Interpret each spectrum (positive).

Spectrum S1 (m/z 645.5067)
645.5076	239	C38H70NaO6+ (precursor)
643.5147	66
643.4805	78
361.2343	79	C20H34NaO4+
334.2054	224
333.2019	999	C18H30NaO4+
302.1823	44
ID: Ion formula probably C38H70NaO6+. Another ion of the same compound would help confirm this. RT 599 s.

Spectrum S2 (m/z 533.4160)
533.4175	999	C31H58NaO5+ (precursor)
531.3947	64
275.1572	26
265.2690	23
264.2690	54
251.1436	21
250.1474	65
249.1451	510	C13H22NaO3+
247.1281	43	C13H20NaO3+
218.1141	32
177.1287	27	C12H17O+
158.9661	24
135.0055	37	C5H4NaO3+
ID: Ion formula probably C31H58NaO5+. This scan alone may not settle the call. RT 545 s.

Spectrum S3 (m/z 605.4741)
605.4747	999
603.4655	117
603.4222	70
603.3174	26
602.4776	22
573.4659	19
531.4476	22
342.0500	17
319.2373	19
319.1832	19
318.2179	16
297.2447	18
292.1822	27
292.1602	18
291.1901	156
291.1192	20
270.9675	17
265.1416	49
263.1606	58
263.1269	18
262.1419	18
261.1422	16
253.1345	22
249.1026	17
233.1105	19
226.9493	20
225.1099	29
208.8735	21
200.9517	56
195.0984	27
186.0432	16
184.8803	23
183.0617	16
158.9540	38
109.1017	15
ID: Ion formula probably C35H66NaO6+. Another ion of the same compound would help confirm this. RT 586 s.

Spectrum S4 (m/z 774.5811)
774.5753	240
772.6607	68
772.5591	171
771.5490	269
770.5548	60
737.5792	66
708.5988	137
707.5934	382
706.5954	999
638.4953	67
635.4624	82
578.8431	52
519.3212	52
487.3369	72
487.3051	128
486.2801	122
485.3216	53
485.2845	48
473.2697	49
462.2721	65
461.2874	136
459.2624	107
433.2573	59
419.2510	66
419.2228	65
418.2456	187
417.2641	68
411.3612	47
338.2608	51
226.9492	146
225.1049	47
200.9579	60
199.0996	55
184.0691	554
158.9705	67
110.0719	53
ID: Ion formula probably C43H83NO8P+. What was isolated is the M+2 isotope of that ion. RT 593 s.

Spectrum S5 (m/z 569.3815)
569.3829	218	C33H54NaO6+ (precursor)
567.4464	133
567.3653	79
567.2921	70
457.2642	84
317.2093	90
315.1885	254
315.1450	66
311.3018	79
296.2864	45
287.1775	98
287.1567	102
285.1474	89
284.1680	125
283.2600	62	C18H35O2+
283.1665	335
264.2652	66
261.1441	127	C14H22NaO3+
241.1564	46
233.1150	999
233.0699	150
227.9492	66
226.9499	205
225.0498	56	C12H10NaO3+
194.1320	45
184.8853	64
175.1139	58
164.9235	61
158.9620	224
157.0876	59
147.1063	55
142.9403	48
133.1006	75	C10H13+
131.0770	50
100.0783	51
ID: Ion formula probably C33H54NaO6+. Another ion of the same compound would help confirm this. RT 567 s.

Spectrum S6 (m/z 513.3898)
513.3904	596	C28H53N2O6+ (precursor)
202.0894	143
201.0873	999	C8H13N2O4+
ID: Ion formula probably C28H53N2O6+. This scan alone may not settle the call. RT 552 s.

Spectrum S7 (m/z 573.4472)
573.4461	225	C34H62NaO5+ (precursor)
275.1590	62	C15H24NaO3+
262.1469	140
261.1444	999	C14H22NaO3+
ID: Ion formula probably C34H62NaO5+. This scan alone may not settle the call. RT 548 s.

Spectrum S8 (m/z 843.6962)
474.3684	42
452.3527	80
451.3503	220	C29H48NaO2+
435.3492	61
434.3443	319
433.3423	999
ID: Ion formula probably C58H92NaO2+. RT 569 s.

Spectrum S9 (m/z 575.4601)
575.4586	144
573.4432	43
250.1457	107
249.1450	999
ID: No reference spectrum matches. Tentative formulas, best first: C31H63N2O7+ (100% of fragment height). RT 594 s.

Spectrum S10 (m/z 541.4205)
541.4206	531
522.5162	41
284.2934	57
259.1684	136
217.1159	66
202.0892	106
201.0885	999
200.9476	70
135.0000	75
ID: Ion formula probably C35H57O4+. Another ion of the same compound would help confirm this. Some main peaks are unassigned, so the spectrum may be mixed. RT 576 s.

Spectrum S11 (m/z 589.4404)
589.4431	168	C34H62NaO6+ (precursor)
334.2021	184
333.2012	999	C18H30NaO4+
305.1703	68	C16H26NaO4+
ID: Ion formula probably C34H62NaO6+. Another ion of the same compound would help confirm this. RT 543 s.

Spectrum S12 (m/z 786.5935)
784.5745	114
784.5041	58
783.5341	126
501.2806	59
185.0732	67
184.0724	999	C5H15NO4P+
ID: Ion formula probably C44H85NO8P+. This scan alone may not settle the call. RT 557 s.

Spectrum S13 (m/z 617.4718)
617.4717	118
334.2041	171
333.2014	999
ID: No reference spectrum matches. Tentative formulas, best first: C33H65N2O8+ (100% of fragment height). RT 571 s.

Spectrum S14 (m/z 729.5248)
729.5351	999	C42H74NaO8+ (precursor)
727.5190	300
726.5374	72
694.5287	35
693.5681	79
685.4362	30
543.4354	30
527.4073	67
527.3485	39
487.4155	29
475.2441	32
473.2841	39	C26H42NaO6+
471.3125	29
447.2693	142
447.2183	57
445.2620	146
444.2373	52
443.2395	47	C24H36NaO6+
443.2100	41
433.2594	50
431.2286	39
419.2431	90
418.2318	100
417.2204	365	C22H34NaO6+
416.2221	47
415.2009	41
403.2437	71
403.2125	57
401.2282	95
399.2832	32	C24H40NaO3+
389.1965	43
260.9489	37
244.1388	40
243.1341	202	C14H20NaO2+
216.9241	53
135.0000	38
ID: Ion formula probably C42H74NaO8+. Another ion of the same compound would help confirm this. RT 571 s.

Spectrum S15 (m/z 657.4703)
657.4689	350	C38H66NaO7+ (precursor)
655.4489	67
403.2345	48
402.2307	244
401.2272	999	C22H34NaO5+
373.2004	49	C20H30NaO5+
ID: Likely formula C38H66O7 ([M+Na]+, ion C38H66NaO7+). This scan alone may not settle the call. RT 537 s.

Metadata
Source given for the study: animalia
MS platform: maXis
Preparation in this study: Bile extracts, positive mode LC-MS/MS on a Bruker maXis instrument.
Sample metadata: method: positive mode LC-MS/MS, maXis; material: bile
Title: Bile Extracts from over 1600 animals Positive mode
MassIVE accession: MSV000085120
